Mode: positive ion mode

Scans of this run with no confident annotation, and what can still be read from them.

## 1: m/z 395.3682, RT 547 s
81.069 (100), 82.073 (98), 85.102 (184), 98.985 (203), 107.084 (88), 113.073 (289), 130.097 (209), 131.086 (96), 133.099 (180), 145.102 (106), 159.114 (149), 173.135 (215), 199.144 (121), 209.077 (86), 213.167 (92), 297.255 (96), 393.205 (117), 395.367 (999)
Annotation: Ion formula C29H47+; adduct and structure open. A better scan would help confirm this.

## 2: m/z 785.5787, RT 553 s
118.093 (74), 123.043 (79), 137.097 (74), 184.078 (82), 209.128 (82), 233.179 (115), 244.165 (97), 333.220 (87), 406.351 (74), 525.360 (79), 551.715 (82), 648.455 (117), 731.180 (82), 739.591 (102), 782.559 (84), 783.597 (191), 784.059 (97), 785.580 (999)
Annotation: Ion formula probably C43H82N2O8P+.

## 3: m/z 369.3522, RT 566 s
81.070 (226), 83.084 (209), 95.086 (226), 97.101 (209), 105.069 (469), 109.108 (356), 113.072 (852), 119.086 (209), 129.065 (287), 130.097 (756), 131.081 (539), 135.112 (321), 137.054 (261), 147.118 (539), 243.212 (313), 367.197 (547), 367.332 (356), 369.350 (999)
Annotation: Ion formula C27H45+; adduct and structure open. A better scan would help confirm this.

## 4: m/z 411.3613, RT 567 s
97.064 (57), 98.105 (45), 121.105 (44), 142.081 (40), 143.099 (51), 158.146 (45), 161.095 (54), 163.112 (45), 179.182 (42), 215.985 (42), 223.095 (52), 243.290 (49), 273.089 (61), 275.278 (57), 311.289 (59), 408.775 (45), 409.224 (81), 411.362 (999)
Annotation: Ion formula probably C29H47O+. A better scan would help confirm this.

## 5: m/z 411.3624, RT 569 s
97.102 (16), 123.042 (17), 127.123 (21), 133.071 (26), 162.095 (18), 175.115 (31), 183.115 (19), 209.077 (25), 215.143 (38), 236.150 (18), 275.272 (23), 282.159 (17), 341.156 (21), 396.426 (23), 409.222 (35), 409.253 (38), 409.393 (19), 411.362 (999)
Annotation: Ion formula probably C29H47O+.

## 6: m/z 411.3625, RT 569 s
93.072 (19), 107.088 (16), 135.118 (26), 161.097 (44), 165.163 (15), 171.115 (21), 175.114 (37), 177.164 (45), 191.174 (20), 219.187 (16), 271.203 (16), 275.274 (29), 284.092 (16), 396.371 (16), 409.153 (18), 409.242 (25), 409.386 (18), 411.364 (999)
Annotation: Low-mass fragments fit 165.163 C12H21+.

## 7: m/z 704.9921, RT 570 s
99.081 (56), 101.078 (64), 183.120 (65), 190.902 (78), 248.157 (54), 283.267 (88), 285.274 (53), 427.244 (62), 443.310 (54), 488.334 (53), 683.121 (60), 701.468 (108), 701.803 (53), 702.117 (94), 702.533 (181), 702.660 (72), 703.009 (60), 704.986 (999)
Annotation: Low-mass fragments fit 99.081 C6H11O+.

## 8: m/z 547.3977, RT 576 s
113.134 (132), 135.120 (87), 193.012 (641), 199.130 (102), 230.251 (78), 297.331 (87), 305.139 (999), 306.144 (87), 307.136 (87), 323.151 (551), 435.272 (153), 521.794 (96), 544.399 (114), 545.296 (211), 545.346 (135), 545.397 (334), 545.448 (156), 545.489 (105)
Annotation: C33H55O6+; most likely C33H54O6 as [M+H]+. No structure assigned.
